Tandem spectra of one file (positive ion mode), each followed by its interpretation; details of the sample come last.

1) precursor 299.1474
'69.0332': 11 <C4H5O+>
'69.0696': 13 <C5H9+>
'81.0694': 11 <C6H9+>
'93.0694': 10 <C7H9+>
'95.0850': 11 <C7H11+>
'97.0643': 19 <C6H9O+>
'107.0849': 13 <C8H11+>
'109.0643': 10 <C7H9O+>
'111.0434': 13 <C6H7O2+>
'119.0848': 13 <C9H11+>
'121.1004': 12 <C9H13+>
'123.0797': 12 <C8H11O+>
'129.0902': 28 <C7H13O2+>
'133.1005': 15 <C10H13+>
'137.0225': 13 <C7H5O3+>
'147.0797': 12 <C10H11O+>
'149.0954': 9 <C10H13O+>
'161.0950': 21 <C11H13O+>
'165.0901': 20 <C10H13O2+>
'179.1055': 15 <C11H15O2+>
'189.0900': 46 <C12H13O2+>
'189.1262': 11 <C13H17O+>
'193.0855': 11 <C11H13O3+>
'207.1003': 100 <C12H15O3+ (loss of C3H8O3)>
'207.1351': 19
'217.0848': 18 <C13H13O3+ (loss of C2H10O3)>
'217.1206': 11 <C14H17O2+ (loss of CH6O4)>
'221.1157': 25 <C13H17O3+ (loss of C2H6O3)>
'221.1511': 14
'235.0950': 55 <C13H15O4+ (loss of C2H8O2)>
'239.1247': 36
'249.1103': 10 <C14H17O4+ (loss of CH6O2)>
'249.1473': 28
'263.1631': 20
'267.1207': 100 <C14H19O5+ (loss of CH4O)>
'299.1487': 29 <C15H23O6+ precursor>
-> Likely formula C15H22O6 ([M+H]+, ion C15H23O6+). RT 7.0 min.

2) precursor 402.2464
'93.0695': 27 <C7H9+>
'107.0849': 27 <C8H11+>
'109.0642': 27 <C7H9O+>
'111.0431': 35 <C6H7O2+>
'111.0799': 24 <C7H11O+>
'112.1117': 24 <C7H14N+>
'115.0382': 55 <C5H7O3+>
'119.0847': 28 <C9H11+>
'121.0640': 26 <C8H9O+>
'121.1004': 26 <C9H13+>
'123.0795': 26 <C8H11O+>
'143.0699': 28 <C7H11O3+>
'153.0901': 29 <C9H13O2+>
'155.1060': 28 <C9H15O2+>
'177.0904': 24 <C11H13O2+>
'205.1205': 26 <C13H17O2+>
'215.1056': 25 <C14H15O2+>
'233.1161': 24
'247.1310': 25
'257.1521': 37 <C17H21O2+>
'261.1117': 33
'275.1272': 38
'275.1593': 29
'285.1478': 33 <C18H21O3+>
'289.1790': 29 <C18H25O3+>
'293.1370': 37
'303.1580': 96 <C18H23O4+ (loss of C2H13NO3)>
'307.1532': 31
'317.1740': 58
'321.1319': 35
'325.1643': 24
'335.1467': 38
'335.1844': 100
'349.1998': 40 <C20H29O5+ (loss of 2 H2O + NH3)>
'353.1160': 26
'353.1581': 61
-> Ion formula probably C20H36NO7+. RT 7.9 min.

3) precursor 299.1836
'81.0694': 14 <C6H9+>
'95.0486': 100 <C6H7O+>
'95.0850': 26 <C7H11+>
'97.0642': 24 <C6H9O+>
'107.0849': 12 <C8H11+>
'109.0642': 16 <C7H9O+>
'111.0433': 20 <C6H7O2+>
'113.0954': 21 <C7H13O+>
'119.0848': 13 <C9H11+>
'121.1004': 12 <C9H13+>
'123.0797': 13 <C8H11O+>
'133.1005': 15 <C10H13+>
'135.1160': 11 <C10H15+>
'147.1161': 12 <C11H15+>
'149.0952': 12 <C10H13O+>
'151.0745': 16 <C9H11O2+>
'155.1056': 52 <C9H15O2+>
'161.0950': 16 <C11H13O+>
'163.1108': 12 <C11H15O+>
'165.0902': 15 <C10H13O2+>
'171.1157': 11 <C13H15+>
'179.1053': 11 <C11H15O2+>
'185.1315': 12 <C14H17+>
'189.0898': 21
'189.1262': 46 <C13H17O+>
'191.1056': 21
'193.1210': 14 <C12H17O2+>
'203.1419': 24 <C14H19O+ (loss of C2H8O4)>
'207.1002': 16
'207.1364': 31 <C13H19O2+ (loss of C3H8O3)>
'221.1159': 14 <C13H17O3+ (loss of C3H10O2)>
'221.1517': 22 <C14H21O2+ (loss of C2H6O3)>
'231.1364': 56 <C15H19O2+ (loss of CH8O3)>
'249.1470': 70 <C15H21O3+ (loss of CH6O2)>
'263.1628': 14 <C16H23O3+ (loss of 2 H2O)>
'267.1215': 13
-> Likely formula C16H26O5 ([M+H]+, ion C16H27O5+). RT 7.2 min.

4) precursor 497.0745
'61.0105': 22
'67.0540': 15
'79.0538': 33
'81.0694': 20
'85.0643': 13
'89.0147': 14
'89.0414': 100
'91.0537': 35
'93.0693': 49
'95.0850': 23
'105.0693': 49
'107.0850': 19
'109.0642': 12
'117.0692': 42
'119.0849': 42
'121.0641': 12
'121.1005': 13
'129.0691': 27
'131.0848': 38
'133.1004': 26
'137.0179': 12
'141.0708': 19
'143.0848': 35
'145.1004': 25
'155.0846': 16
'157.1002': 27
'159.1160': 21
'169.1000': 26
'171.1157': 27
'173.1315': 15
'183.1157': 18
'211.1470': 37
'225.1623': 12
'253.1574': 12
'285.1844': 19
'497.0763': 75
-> By mass alone: 173.1315 C13H17+, 171.1157 C13H15+, 169.1000 C13H13+, 159.1160 C12H15+, 157.1002 C12H13+, 155.0846 C12H11+, 145.1004 C11H13+, 143.0848 C11H11+, 133.1004 C10H13+, 131.0848 C10H11+, 129.0691 C10H9+, 121.1005 C9H13+, 121.0641 C8H9O+, 119.0849 C9H11+, 117.0692 C9H9+, 109.0642 C7H9O+, 107.0850 C8H11+, 105.0693 C8H9+, 95.0850 C7H11+, 93.0693 C7H9+, 91.0537 C7H7+, 85.0643 C5H9O+, 81.0694 C6H9+, 79.0538 C6H7+, 67.0540 C5H7+. Often a marker: 91.0537 (benzyl or tropylium); isomers are possible. RT 8.0 min.

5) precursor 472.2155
'95.0486': 25 <C6H7O+>
'107.0849': 27 <C8H11+>
'109.0643': 33 <C7H9O+>
'165.0901': 24 <C10H13O2+>
'181.0850': 27 <C10H13O3+>
'191.1056': 26 <C12H15O2+>
'215.1057': 24 <C14H15O2+>
'219.1003': 27 <C13H15O3+>
'231.1000': 26 <C14H15O3+>
'257.1169': 33
'271.0973': 24
'275.1263': 29 <C16H19O4+>
'285.1108': 43
'289.1053': 25
'303.1210': 37
'313.1053': 29
'313.1418': 28 <C19H21O4+>
'317.1365': 46
'327.1233': 24
'331.1154': 32
'331.1519': 26 <C19H23O5+>
'345.1309': 51 <C19H21O6+>
'345.1686': 33 <C20H25O5+>
'359.1472': 30 <C20H23O6+>
'363.1418': 63 <C19H23O7+>
'373.1258': 37 <C20H21O7+ (loss of C2H13NO3)>
'377.1572': 58 <C20H25O7+ (loss of C2H9NO3)>
'377.2026': 24
'381.1520': 24 <C19H25O8+ (loss of C3H9NO2)>
'391.1322': 44
'395.1669': 43 <C20H27O8+ (loss of C2H7NO2)>
'405.1454': 59
'405.1995': 37
'423.1595': 100
'437.1678': 41
'437.2201': 27
-> Ion formula C22H34NO10+; adduct and structure open. RT 7.5 min.

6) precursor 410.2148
'81.0695': 24 <C6H9+>
'107.0852': 25 <C8H11+>
'119.0848': 58 <C9H11+>
'137.0586': 36 <C8H9O2+>
'171.1156': 28 <C13H15+>
'179.1052': 75 <C11H15O2+>
'197.0798': 88 <C10H13O4+>
'199.1108': 29 <C14H15O+>
'209.1520': 25 <C13H21O2+>
'217.1207': 24 <C14H17O2+>
'231.1376': 34
'241.1210': 22
'245.1156': 32 <C15H17O3+>
'245.1519': 24 <C16H21O2+>
'255.1363': 39
'259.1310': 29 <C16H19O3+>
'273.1470': 28 <C17H21O3+>
'277.1424': 72 <C16H21O4+>
'283.1305': 34 <C18H19O3+>
'287.1621': 34 <C18H23O3+>
'297.1467': 35 <C19H21O3+>
'301.1416': 43 <C18H21O4+>
'305.1722': 34 <C18H25O4+>
'315.1572': 80 <C19H23O4+ (loss of C2H9NO3)>
'329.1356': 30 <C19H21O5+ (loss of C2H11NO2)>
'333.1674': 66 <C19H25O5+ (loss of C2H7NO2)>
'343.1518': 48 <C20H23O5+ (loss of CH9NO2)>
'343.1877': 24
'347.1841': 45 <C20H27O5+ (loss of CH5NO2)>
'361.1620': 81 <C20H25O6+ (loss of CH7NO)>
'361.1996': 24
'365.1943': 40 <C20H29O6+ (loss of CH3NO)>
'375.1758': 75
'375.2159': 24
'393.1871': 100
'410.2120': 45 <C21H32NO7+ precursor>
-> Likely formula C21H28O7 ([M+NH4]+, ion C21H32NO7+). RT 8.2 min.

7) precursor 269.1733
'67.0540': 17 <C5H7+>
'69.0695': 23 <C5H9+>
'71.0488': 16 <C4H7O+>
'81.0694': 38 <C6H9+>
'85.0642': 18 <C5H9O+>
'93.0693': 25 <C7H9+>
'95.0850': 39 <C7H11+>
'97.0642': 21 <C6H9O+>
'99.0435': 18 <C5H7O2+>
'107.0848': 31 <C8H11+>
'109.0642': 18 <C7H9O+>
'109.1006': 35 <C8H13+>
'119.0848': 17 <C9H11+>
'121.1004': 35 <C9H13+>
'123.0798': 17 <C8H11O+>
'131.0848': 20 <C10H11+>
'133.1003': 20 <C10H13+>
'135.0797': 25 <C9H11O+>
'135.1160': 25 <C10H15+>
'137.0953': 17 <C9H13O+>
'149.0953': 32 <C10H13O+>
'149.1317': 16 <C11H17+>
'159.1160': 21 <C12H15+>
'173.1315': 24 <C13H17+ (loss of C2H8O4)>
'177.0900': 30
'191.1418': 26 <C13H19O+ (loss of C2H6O3)>
'195.1006': 22 <C11H15O3+ (loss of C4H10O)>
'209.0951': 100
'209.1159': 38 <C12H17O3+ (loss of C3H8O)>
'209.1526': 25 <C13H21O2+ (loss of C2H4O2)>
'219.1368': 30 <C14H19O2+ (loss of CH6O2)>
'233.1522': 24 <C15H21O2+ (loss of 2 H2O)>
'237.1103': 17
'237.1469': 32 <C14H21O3+ (loss of CH4O)>
'251.1633': 22 <C15H23O3+ (loss of H2O)>
'251.1995': 47
-> Ion formula C15H25O4+; adduct and structure open. RT 8.1 min.

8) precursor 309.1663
'81.0694': 6 <C6H9+>
'93.0694': 5 <C7H9+>
'95.0484': 8 <C6H7O+>
'95.0851': 5 <C7H11+>
'109.0643': 10 <C7H9O+>
'119.0848': 6 <C9H11+>
'121.1004': 7 <C9H13+>
'123.0798': 9 <C8H11O+>
'133.1007': 6 <C10H13+>
'137.0953': 6 <C9H13O+>
'145.1002': 5 <C11H13+>
'147.0797': 5 <C10H11O+>
'157.1000': 5 <C12H13+>
'161.0952': 7 <C11H13O+>
'171.1159': 7 <C13H15+>
'175.0740': 5
'175.1108': 7 <C12H15O+>
'189.0900': 7 <C12H13O2+>
'189.1262': 9 <C13H17O+>
'203.1056': 9 <C13H15O2+>
'213.1257': 6 <C15H17O+ (loss of H9NaO4)>
'217.0848': 6
'217.1210': 9 <C14H17O2+ (loss of CH9NaO3)>
'231.1012': 6
'231.1366': 15 <C15H19O2+ (loss of H7NaO3)>
'235.1303': 6
'245.1155': 6
'245.1524': 5
'249.1093': 9
'249.1465': 13 <C15H21O3+ (loss of H5NaO2)>
'259.1317': 10
'277.1057': 6
'277.1419': 22
'291.1573': 8
'291.1939': 8
'309.1660': 100 <C15H26NaO5+ precursor>
-> Likely formula C15H26O5 ([M+Na]+, ion C15H26NaO5+). Another ion of the same compound would help confirm this. RT 7.8 min.

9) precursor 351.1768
'95.0848': 8 <C7H11+>
'107.0848': 8 <C8H11+>
'109.0641': 5 <C7H9O+>
'109.1005': 7 <C8H13+>
'119.0845': 7 <C9H11+>
'121.1003': 8 <C9H13+>
'123.0797': 9 <C8H11O+>
'133.1005': 6 <C10H13+>
'135.0798': 6 <C9H11O+>
'157.1001': 6 <C12H13+>
'159.1159': 6 <C12H15+>
'161.0952': 7 <C11H13O+>
'171.1155': 6 <C13H15+>
'185.0956': 5 <C13H13O+>
'185.1313': 6 <C14H17+>
'189.0900': 6 <C12H13O2+>
'189.1262': 6 <C13H17O+>
'199.1111': 6 <C14H15O+>
'203.1056': 6
'213.0911': 6
'213.1261': 9 <C15H17O+>
'217.1212': 7 <C14H17O2+>
'231.0997': 6 <C14H15O3+>
'231.1365': 8 <C15H19O2+>
'241.1204': 7 <C16H17O2+>
'245.1525': 7 <C16H21O2+>
'255.1365': 8 <C17H19O2+ (loss of H9NaO4)>
'259.1301': 10
'273.1472': 15 <C17H21O3+ (loss of H7NaO3)>
'291.1579': 10 <C17H23O4+ (loss of H5NaO2)>
'301.1422': 9
'301.1784': 5
'319.1527': 13
'333.1674': 9
'333.2043': 6
'351.1764': 100 <C17H28NaO6+ precursor>
-> Ion formula probably C17H28NaO6+. Another ion of the same compound would help confirm this. RT 8.1 min.

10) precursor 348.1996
'69.0331': 5 <C4H5O+>
'72.9715': 4
'95.0847': 4
'109.1004': 3
'113.0590': 100 <C6H9O2+>
'121.1006': 3
'123.0797': 3
'143.0695': 4 <C7H11O3+>
'151.0747': 3
'152.0781': 4
'207.0997': 4
'214.1212': 33 <C14H16NO+>
'235.0942': 4
'239.1264': 3
'242.1161': 19
'246.1473': 23 <C15H20NO2+>
'256.1336': 3
'262.1429': 6 <C15H20NO3+ (loss of CH10O4)>
'267.1214': 7 <C14H19O5+ (loss of C2H11NO2)>
'274.1422': 56
'284.1263': 13
'288.1606': 3
'316.1528': 53
'331.1520': 3
'331.1881': 5
-> Ion formula probably C16H30NO7+. RT 8.0 min.

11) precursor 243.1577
'67.0539': 5 <C5H7+>
'69.0695': 7 <C5H9+>
'81.0694': 15 <C6H9+>
'83.0850': 9 <C6H11+>
'91.0536': 6 <C7H7+>
'93.0693': 7 <C7H9+>
'95.0849': 27 <C7H11+>
'97.0642': 9 <C6H9O+>
'97.1007': 4 <C7H13+>
'105.0693': 12 <C8H9+>
'107.0849': 7 <C8H11+>
'109.0642': 8 <C7H9O+>
'109.1007': 5 <C8H13+>
'111.0797': 6 <C7H11O+>
'119.0848': 15 <C9H11+>
'121.1004': 9 <C9H13+>
'123.0796': 18 <C8H11O+>
'133.1004': 16 <C10H13+>
'135.1160': 11 <C10H15+>
'137.0956': 5 <C9H13O+>
'137.1316': 16 <C10H17+>
'141.0538': 4 <C7H9O3+>
'147.1160': 12 <C11H15+ (loss of C2H8O4)>
'151.0745': 4
'151.1108': 9 <C10H15O+ (loss of C3H8O3)>
'161.1314': 71 <C12H17+ (loss of CH6O4)>
'165.1266': 6 <C11H17O+ (loss of C2H6O3)>
'171.1157': 15 <C13H15+ (loss of H8O4)>
'179.1061': 10 <C11H15O2+ (loss of C2H8O2)>
'179.1419': 46 <C12H19O+ (loss of CH2O2 + H2O)>
'189.1262': 28 <C13H17O+ (loss of 3 H2O)>
'193.1212': 11 <C12H17O2+ (loss of CH6O2)>
'207.1367': 18 <C13H19O2+ (loss of 2 H2O)>
'211.1307': 5 <C12H19O3+ (loss of CH4O)>
'225.1465': 10 <C13H21O3+ (loss of H2O)>
'243.1576': 100 <C13H23O4+ precursor>
-> Likely formula C13H22O4 ([M+H]+, ion C13H23O4+). Likely class: Fatty Acyls. RT 7.1 min.

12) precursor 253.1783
'69.0695': 17 <C5H9+>
'81.0694': 23 <C6H9+>
'83.0486': 13 <C5H7O+>
'93.0694': 21 <C7H9+>
'95.0486': 36 <C6H7O+>
'95.0849': 25 <C7H11+>
'97.0642': 18 <C6H9O+>
'105.0329': 31 <C7H5O+>
'105.0693': 18 <C8H9+>
'107.0849': 22 <C8H11+>
'109.0641': 16 <C7H9O+>
'109.1006': 25 <C8H13+>
'111.0434': 28 <C6H7O2+>
'119.0848': 21 <C9H11+>
'121.1004': 22 <C9H13+>
'133.1004': 26 <C10H13+>
'135.1159': 13 <C10H15+>
'137.0953': 14 <C9H13O+>
'147.1158': 21 <C11H15+>
'149.1317': 26 <C11H17+>
'159.1160': 16 <C12H15+ (loss of C3H10O3)>
'161.0951': 15
'163.0743': 23
'175.1107': 36 <C12H15O+ (loss of C3H10O2)>
'177.1264': 21 <C12H17O+ (loss of C3H8O2)>
'179.0693': 27
'179.1054': 14 <C11H15O2+ (loss of C4H10O)>
'193.0847': 18
'193.1212': 44 <C12H17O2+ (loss of C3H8O)>
'193.1575': 15 <C13H21O+ (loss of C2H4O2)>
'203.1054': 37
'207.1365': 13 <C13H19O2+ (loss of C2H6O)>
'221.1159': 100
'235.1324': 14
'235.1677': 73 <C15H23O2+ (loss of H2O)>
'253.1782': 78 <C15H25O3+ precursor>
-> Ion formula C15H25O3+; adduct and structure open. RT 7.7 min.

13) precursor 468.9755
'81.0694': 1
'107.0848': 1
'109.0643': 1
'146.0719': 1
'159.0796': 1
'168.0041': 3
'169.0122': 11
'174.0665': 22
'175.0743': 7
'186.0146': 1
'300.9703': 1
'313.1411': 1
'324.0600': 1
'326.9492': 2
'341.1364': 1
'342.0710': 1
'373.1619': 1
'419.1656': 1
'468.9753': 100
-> Ranked ion formulas (unconfirmed): C15H11NaO14P+ (74% of fragment height). RT 7.4 min.

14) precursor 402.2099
'93.0692': 32 <C7H9+>
'95.0485': 39 <C6H7O+>
'95.0849': 36 <C7H11+>
'97.0644': 48 <C6H9O+>
'107.0847': 45 <C8H11+>
'109.1008': 33 <C8H13+>
'121.1005': 34 <C9H13+>
'123.0797': 50 <C8H11O+>
'135.0800': 37 <C9H11O+>
'155.0695': 34 <C8H11O3+>
'161.0951': 41 <C11H13O+>
'163.0739': 35 <C10H11O2+>
'167.0695': 42 <C9H11O3+>
'177.0899': 36 <C11H13O2+>
'179.1059': 31 <C11H15O2+>
'191.1058': 41 <C12H15O2+>
'215.1052': 40 <C14H15O2+>
'229.1208': 40
'233.1155': 46
'243.0997': 45
'247.1305': 53
'261.1094': 43
'275.1264': 81 <C16H19O4+>
'293.1364': 64 <C16H21O5+>
'303.1207': 47 <C17H19O5+ (loss of C2H13NO3)>
'307.1523': 100 <C17H23O5+ (loss of C2H9NO3)>
'311.1477': 51 <C16H23O6+ (loss of C3H9NO2)>
'317.1361': 32 <C18H21O5+ (loss of CH11NO3)>
'321.1330': 42
'325.1266': 36 <C16H21O7+ (loss of C3H11NO)>
'325.1638': 67
'335.1467': 84 <C18H23O6+ (loss of CH9NO2)>
'335.1836': 55
'353.1572': 100 <C18H25O7+ (loss of CH7NO)>
'367.1726': 71 <C19H27O7+ (loss of H2O + NH3)>
'385.1862': 33
-> Ion formula probably C19H32NO8+. RT 7.6 min.

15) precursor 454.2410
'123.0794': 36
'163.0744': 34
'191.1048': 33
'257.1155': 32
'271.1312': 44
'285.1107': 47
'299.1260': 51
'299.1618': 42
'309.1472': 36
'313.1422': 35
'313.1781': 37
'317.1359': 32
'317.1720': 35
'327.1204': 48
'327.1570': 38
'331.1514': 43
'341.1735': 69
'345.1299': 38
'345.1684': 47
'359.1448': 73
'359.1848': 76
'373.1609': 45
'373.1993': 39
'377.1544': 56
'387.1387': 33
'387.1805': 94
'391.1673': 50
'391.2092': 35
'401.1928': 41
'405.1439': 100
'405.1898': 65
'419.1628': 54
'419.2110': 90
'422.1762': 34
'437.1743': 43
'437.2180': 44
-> Ion formula probably C23H36NO8+. The call may need more than this one scan. RT 7.6 min.

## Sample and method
Listed for the study as a whole: environmental samples, Synechococcus
Instrument: Q Exactive Plus
Preparation in this study: Solid-phase extraction (PPL) of marine DOM; reversed-phase LC-MS/MS, positive mode, Q Exactive Plus.
Material: marine dissolved organic matter
Method: positive mode MS2, Q Exactive Plus
Dataset: DOM Inter-Laboratory-LCMS-2021-Lab030
Tags: DOM, Interlab study
